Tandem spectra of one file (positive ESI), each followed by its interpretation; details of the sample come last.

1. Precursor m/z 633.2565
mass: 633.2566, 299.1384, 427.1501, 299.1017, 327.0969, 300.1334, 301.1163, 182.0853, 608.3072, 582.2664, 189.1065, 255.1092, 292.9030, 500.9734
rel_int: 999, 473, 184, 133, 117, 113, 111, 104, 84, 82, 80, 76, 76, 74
label: precursor, C17H19N2O3+, -, C16H15N2O4+, -, C16H18N3O3+, C16H17N2O4+, -, -, -, -, -, -, -
Annotation: Tentative composition C33H37N4O9+. This spectrum alone may not be enough to confirm it. Confidence 0.62. RT = 3.7 min

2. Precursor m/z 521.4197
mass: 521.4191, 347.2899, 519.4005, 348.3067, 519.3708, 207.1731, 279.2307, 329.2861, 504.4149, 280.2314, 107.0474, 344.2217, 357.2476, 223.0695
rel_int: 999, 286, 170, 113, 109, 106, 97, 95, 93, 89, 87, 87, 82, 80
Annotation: Tentative composition C32H57O5+. A better scan would help confirm this. RT = 4.9 min

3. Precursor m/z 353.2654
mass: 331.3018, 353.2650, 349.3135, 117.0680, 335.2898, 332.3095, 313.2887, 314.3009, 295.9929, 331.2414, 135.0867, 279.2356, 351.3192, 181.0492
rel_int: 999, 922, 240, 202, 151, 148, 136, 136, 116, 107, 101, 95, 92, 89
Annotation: Tentative composition C19H38NaO4+. This ion alone may not settle the call. Some main peaks are unassigned, so the spectrum may be mixed. RT = 5.2 min

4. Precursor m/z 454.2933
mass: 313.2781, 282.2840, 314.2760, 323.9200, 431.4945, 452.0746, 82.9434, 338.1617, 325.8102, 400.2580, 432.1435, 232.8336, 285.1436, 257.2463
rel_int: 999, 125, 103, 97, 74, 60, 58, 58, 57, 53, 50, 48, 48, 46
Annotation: Composition C21H45NO7P+; not identified further. Some main peaks are unassigned, so the spectrum may be mixed. RT = 4.3 min

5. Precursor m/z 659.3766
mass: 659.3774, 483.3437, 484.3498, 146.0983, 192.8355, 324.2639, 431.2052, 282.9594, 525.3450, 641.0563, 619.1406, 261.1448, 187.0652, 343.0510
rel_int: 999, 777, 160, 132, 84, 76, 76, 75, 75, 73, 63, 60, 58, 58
label: precursor, -, -, -, -, -, -, -, C29H49O8+, -, -, -, -, -
Annotation: Tentative composition C35H56NaO10+. A better scan would help confirm this. Confidence 0.77. RT = 4.7 min

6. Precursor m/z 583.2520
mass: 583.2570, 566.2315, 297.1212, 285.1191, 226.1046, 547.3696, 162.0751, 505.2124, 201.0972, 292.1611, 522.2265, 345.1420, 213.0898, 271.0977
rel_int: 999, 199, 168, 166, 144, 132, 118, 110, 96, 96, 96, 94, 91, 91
label: -, C33H32N3O6+ (NH3 lost), -, -, -, -, C6H12NO4+, C32H29N2O4+ (CH6N2O2 lost), C7H13N4O3+, -, -, C18H21N2O5+, C14H13O2+, -
Annotation: Tentative composition C33H35N4O6+. A better scan would help confirm this. Confidence 0.75. RT = 4.0 min.
Chance of each structure for C33H34N4O6 [M+H]+: C=Cc1c(C=C2NC(=O)C(CCC(=O)O)=C2C)[nH]c(C=c2[nH]c(=CC3=NC(=O)C(CCC(=O)O)=C3C)c(C)c2C=C)c1C, p=12% | C=CC1=C(C)C(=O)NC1=Cc1[nH]c(C=c2[nH]c(=CC3=NC(=O)C(C)=C3C=C)c(C)c2CCC(=O)O)c(CCC(=O)O)c1C, p=5% | not listed, p=83%

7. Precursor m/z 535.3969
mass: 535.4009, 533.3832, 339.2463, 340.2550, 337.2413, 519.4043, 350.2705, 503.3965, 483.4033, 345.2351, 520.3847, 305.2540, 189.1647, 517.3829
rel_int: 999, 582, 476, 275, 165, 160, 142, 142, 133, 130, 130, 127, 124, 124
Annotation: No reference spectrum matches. Formula: undetermined. Losses from the precursor: H2O to 517.3829. RT = 5.2 min

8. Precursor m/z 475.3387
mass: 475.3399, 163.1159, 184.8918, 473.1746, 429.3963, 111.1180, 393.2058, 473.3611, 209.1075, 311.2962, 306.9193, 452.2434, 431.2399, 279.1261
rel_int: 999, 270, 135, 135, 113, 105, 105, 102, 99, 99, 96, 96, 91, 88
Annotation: Tentative composition C27H48NaO5+. This ion alone may not settle the call. RT = 5.1 min

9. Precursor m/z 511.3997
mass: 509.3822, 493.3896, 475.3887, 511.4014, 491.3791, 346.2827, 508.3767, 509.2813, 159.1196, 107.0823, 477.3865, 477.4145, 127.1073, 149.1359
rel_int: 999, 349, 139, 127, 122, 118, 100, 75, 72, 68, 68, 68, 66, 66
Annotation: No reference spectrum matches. Formula: undetermined. Losses from the precursor: H2O to 493.3896. RT = 5.1 min

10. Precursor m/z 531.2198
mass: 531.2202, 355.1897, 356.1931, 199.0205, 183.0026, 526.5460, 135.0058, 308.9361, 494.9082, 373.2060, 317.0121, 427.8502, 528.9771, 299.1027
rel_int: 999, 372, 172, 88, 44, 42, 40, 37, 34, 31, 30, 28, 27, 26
label: precursor, -, -, C6H8NaO6+, -, -, -, -, -, -, -, -, -, -
Annotation: Tentative composition C26H36NaO10+. Confidence 0.68. RT = 3.8 min

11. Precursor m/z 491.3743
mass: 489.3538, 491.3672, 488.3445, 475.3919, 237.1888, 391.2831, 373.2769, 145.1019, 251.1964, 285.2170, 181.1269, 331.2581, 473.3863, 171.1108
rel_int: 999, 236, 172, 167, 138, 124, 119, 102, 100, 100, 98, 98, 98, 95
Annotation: Tentative composition C30H51O5+. RT = 5.2 min

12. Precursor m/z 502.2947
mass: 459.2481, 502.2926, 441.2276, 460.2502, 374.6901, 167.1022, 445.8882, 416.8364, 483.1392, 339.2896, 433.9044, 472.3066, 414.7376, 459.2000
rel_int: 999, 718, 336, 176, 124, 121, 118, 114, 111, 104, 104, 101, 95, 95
label: C21H41NaO7P+ (C2H5N lost), precursor, -, -, -, C8H16NaO2+, -, -, -, C21H39O3+, -, -, -, -
Annotation: Ion C23H46NNaO7P+, likely [M+Na]+ of C23H46NO7P; structure open. A better scan would help confirm this. Confidence 0.90. RT = 4.4 min

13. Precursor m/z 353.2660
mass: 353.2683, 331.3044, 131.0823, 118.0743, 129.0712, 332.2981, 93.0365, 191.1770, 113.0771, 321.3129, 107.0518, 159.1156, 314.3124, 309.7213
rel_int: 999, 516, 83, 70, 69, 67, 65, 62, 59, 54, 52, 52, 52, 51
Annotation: Tentative composition C19H38NaO4+. This ion alone may not settle the call. RT = 5.2 min

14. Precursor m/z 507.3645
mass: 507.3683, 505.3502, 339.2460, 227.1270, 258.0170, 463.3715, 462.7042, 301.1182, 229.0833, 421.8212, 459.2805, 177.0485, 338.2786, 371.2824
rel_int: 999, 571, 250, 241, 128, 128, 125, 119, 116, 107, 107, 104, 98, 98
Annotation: Tentative composition C30H51O6+. A better scan would help confirm this. RT = 5.0 min

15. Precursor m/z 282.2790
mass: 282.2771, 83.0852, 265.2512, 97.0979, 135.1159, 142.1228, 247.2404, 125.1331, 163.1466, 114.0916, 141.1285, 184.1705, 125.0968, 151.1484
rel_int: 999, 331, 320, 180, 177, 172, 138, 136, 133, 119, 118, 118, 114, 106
label: precursor, C6H11+, C18H33O+ (NH3 lost), -, C10H15+, C8H16NO+, C18H31+ (H2O + NH3 lost), C9H17+, -, C6H12NO+, -, C11H22NO+ (C7H14 lost), C8H13O+, C11H19+
Annotation: Composition C18H36NO+; not identified further. Confidence 0.96. RT = 5.2 min

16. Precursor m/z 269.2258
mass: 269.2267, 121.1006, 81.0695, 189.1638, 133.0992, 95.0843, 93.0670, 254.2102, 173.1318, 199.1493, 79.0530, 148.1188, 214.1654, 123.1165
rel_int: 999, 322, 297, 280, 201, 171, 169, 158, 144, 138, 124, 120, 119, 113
label: precursor, C9H13+, C6H9+, C14H21+ (C6H8 lost), C10H13+, C7H11+, -, -, C13H17+ (C7H12 lost), C15H19+ (C5H10 lost), C6H7+, -, -, C9H15+
Annotation: Tentative composition C20H29+. Confidence 0.79. RT = 5.2 min.
Chance of each structure for C20H28 [M+H]+: Anhydrovitamin A, C=CC(C)=CC=CC(C)=CC=C1C(C)=CCCC1(C)C, p=27% | C=CC=C(C)C=CC(C)=CC=C1C(C)=CCCC1(C)C, p=5% | not listed, p=68%

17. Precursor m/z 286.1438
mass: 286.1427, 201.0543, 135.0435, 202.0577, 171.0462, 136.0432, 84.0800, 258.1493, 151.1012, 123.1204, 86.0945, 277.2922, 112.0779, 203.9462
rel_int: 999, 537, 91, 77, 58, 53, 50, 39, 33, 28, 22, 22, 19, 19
label: precursor, C12H9O3+ (C5H11N lost), C8H7O2+, -, -, -, C5H10N+, C16H20NO2+ (CO lost), -, -, C5H12N+, -, -, -
Annotation: Composition C17H20NO3+; not identified further. A better scan would help confirm this. Confidence 0.95. RT = 3.9 min

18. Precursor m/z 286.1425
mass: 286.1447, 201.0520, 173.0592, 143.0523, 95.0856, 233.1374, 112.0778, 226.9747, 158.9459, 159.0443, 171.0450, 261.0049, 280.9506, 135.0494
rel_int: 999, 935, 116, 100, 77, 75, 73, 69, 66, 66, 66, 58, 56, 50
label: precursor, C12H9O3+ (C5H11N lost), C11H9O2+, -, C7H11+, -, -, -, -, C10H7O2+, C11H7O2+, -, -, -
Annotation: Composition C17H20NO3+; not identified further. A better scan would help confirm this. Confidence 0.97. RT = 3.9 min

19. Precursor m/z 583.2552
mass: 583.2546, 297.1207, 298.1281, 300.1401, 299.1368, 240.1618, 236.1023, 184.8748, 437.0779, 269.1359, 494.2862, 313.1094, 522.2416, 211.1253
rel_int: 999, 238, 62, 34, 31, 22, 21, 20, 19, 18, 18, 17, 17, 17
label: precursor, -, C14H20NO6+, -, -, -, C11H14N3O3+, -, -, -, -, C19H13N4O+, C32H32N3O4+ (CH3NO2 lost), -
Annotation: Tentative composition C33H35N4O6+. Confidence 0.84. RT = 3.7 min

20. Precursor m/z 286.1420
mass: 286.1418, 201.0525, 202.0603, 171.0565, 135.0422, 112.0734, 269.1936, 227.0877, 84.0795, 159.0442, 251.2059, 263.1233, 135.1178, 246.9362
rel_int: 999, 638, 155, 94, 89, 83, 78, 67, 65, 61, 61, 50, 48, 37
label: precursor, C12H9O3+ (piece *C(=O)C=CC=Cc1ccc2c(c1)OCO2), -, -, C8H7O2+, -, -, -, C5H10N+ tetrahydropyridinium (piperidine type), C10H7O2+, -, -, C10H15+, -
Annotation: Likely Piperine, O=C(C=CC=Cc1ccc2c(c1)OCO2)N1CCCCC1 (C17H19NO3, [M+H]+). Confidence 0.87. RT = 3.9 min.
Chance of each structure for C17H19NO3 [M+H]+: Piperine, O=C(C=CC=Cc1ccc2c(c1)OCO2)N1CCCCC1, p=87% | not listed, p=13%

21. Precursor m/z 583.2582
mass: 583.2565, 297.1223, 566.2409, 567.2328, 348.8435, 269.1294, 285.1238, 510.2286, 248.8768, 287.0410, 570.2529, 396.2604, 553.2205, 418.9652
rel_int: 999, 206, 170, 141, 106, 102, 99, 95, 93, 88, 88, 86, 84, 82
label: precursor, C17H17N2O3+, -, -, -, -, -, C32H32NO5+ (CH3N3O lost), -, -, -, -, -, -
Annotation: Tentative composition C33H35N4O6+. A better scan would help confirm this. Confidence 0.71. RT = 4.0 min.
Chance of each structure for C33H34N4O6 [M+H]+: C=Cc1c(C=C2NC(=O)C(CCC(=O)O)=C2C)[nH]c(C=c2[nH]c(=CC3=NC(=O)C(CCC(=O)O)=C3C)c(C)c2C=C)c1C, p=10% | C=CC1=C(C)C(=O)NC1=Cc1[nH]c(C=c2[nH]c(=CC3=NC(=O)C(C)=C3C=C)c(C)c2CCC(=O)O)c(CCC(=O)O)c1C, p=4% | not listed, p=86%

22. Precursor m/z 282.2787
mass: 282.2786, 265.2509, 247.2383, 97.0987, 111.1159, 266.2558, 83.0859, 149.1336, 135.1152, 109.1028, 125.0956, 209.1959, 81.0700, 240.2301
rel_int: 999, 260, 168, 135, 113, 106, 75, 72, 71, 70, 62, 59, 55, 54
label: precursor, C18H33O+ (NH3 lost), C18H31+ (H2O + NH3 lost), -, C8H15+, -, C6H11+, -, C10H15+, -, C8H13O+, -, C6H9+, C15H30NO+ (C3H6 lost)
Annotation: Probably FA 18:1 amide, C18H35NO, as [M+H]+. Confidence 0.76. RT = 5.2 min

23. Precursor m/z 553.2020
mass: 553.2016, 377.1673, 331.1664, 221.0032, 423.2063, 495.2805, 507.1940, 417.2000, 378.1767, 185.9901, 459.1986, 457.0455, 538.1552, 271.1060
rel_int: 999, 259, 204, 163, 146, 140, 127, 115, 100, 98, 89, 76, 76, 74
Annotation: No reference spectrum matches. Formula: undetermined. Losses from the precursor: CH2O2 to 507.1940, C6H8O6 to 377.1673. RT = 3.8 min

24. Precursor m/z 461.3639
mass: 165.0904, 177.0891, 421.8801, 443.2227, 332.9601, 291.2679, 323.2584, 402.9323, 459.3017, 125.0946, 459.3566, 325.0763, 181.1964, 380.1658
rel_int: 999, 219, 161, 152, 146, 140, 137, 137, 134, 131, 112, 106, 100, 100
label: C10H13O2+, C11H13O2+, -, -, -, C20H35O+, C20H35O3+, -, -, C8H13O+, -, -, -, -
Annotation: Tentative composition C29H49O4+. A better scan would help confirm this. Confidence 0.82. RT = 4.7 min.
Chance of each structure for C29H48O4 [M+H]+: 13'-carboxy-alpha-tocopherol, Cc1c(C)c2c(c(C)c1O)CCC(C)(CCCC(C)CCCC(C)CCCC(C)C(=O)O)O2, p=25% | not listed, p=75%

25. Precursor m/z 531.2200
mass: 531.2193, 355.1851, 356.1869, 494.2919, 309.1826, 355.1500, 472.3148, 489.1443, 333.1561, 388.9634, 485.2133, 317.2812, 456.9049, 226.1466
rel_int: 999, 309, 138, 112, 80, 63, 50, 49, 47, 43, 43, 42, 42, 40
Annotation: Tentative composition C26H36NaO10+. RT = 3.8 min

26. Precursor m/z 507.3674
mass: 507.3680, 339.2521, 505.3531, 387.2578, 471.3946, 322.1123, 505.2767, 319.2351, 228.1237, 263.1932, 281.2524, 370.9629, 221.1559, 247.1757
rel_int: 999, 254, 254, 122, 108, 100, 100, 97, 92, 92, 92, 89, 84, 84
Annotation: Tentative composition C30H51O6+. A better scan would help confirm this. RT = 5.0 min

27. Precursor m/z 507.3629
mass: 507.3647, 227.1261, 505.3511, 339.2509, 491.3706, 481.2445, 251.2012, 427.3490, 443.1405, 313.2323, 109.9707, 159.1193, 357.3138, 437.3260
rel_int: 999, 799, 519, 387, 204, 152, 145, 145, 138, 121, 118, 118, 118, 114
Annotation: Tentative composition C30H51O6+. A better scan would help confirm this. RT = 5.0 min

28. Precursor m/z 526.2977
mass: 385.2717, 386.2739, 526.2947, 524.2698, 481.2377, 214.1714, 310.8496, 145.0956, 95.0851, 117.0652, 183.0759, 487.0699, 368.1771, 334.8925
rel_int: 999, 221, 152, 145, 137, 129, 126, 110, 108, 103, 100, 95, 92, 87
label: C25H37O3+, -, precursor, -, C25H38O7P+ (C2H7N lost), -, -, -, C7H11+, -, C6H16O4P+, -, -, -
Annotation: A weak lead: LPE 22:6, C27H44NO7P, [M+H]+. A better scan would help confirm this. Confidence 0.68. RT = 4.2 min

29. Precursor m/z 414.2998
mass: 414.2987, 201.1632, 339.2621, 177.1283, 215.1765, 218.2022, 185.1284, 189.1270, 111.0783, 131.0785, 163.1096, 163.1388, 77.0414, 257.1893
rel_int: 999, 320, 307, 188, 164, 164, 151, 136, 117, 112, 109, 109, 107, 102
label: precursor, C15H21+, -, C12H17O+, C16H23+, -, -, C13H17O+, C7H11O+, -, C11H15O+, -, -, C18H25O+
Annotation: Composition C26H40NO3+; not identified further. A better scan would help confirm this. Confidence 0.92. RT = 3.7 min.
Chance of each structure for C26H41NO4 [M+H-H2O]+: CC(CCC(=O)NCC(=O)O)C1CCC2C3CC=C4CC(O)CCC4(C)C3CCC12C, p=28% | not listed, p=72%

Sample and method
Organism: Homo sapiens
Instrument: maXis
Dataset: DrugMetabolism
